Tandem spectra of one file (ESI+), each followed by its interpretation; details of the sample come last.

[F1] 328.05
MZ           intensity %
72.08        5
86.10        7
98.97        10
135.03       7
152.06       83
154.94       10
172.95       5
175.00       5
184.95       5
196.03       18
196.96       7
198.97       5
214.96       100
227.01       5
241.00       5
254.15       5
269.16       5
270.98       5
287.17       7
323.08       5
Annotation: Reads as inorganic or metal-containing ion. This scan alone may not settle the call. Estimated probability 0.78. RT = 4.1 min

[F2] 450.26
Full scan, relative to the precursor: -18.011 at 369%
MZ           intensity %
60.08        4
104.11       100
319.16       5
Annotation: Ion formula probably C21H41NO7P+. RT = 4.2 min

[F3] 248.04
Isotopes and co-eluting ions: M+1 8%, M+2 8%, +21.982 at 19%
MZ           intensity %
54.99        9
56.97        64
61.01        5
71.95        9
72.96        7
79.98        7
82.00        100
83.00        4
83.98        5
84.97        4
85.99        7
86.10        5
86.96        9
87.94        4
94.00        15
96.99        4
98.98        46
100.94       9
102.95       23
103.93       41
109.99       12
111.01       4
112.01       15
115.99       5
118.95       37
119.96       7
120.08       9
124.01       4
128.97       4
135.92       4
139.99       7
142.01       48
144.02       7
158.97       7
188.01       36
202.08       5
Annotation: Reads as inorganic or metal-containing ion. This scan alone may not settle the call. Estimated probability 0.78. RT = 4.3 min

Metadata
Organism or sample type: Homo sapiens
Mass spectrometer: ABI Sciex 6600 TripleTOF
Strain: MCF-7
Genotype: YEATS4 knockdown
Material: breast cancer cells
Run details: sample source: MCF-7 cell; chromatography: Reversed phase; ACQUITY UPLC BEH Amide (100 x 2.1mm,1.7um)
Project: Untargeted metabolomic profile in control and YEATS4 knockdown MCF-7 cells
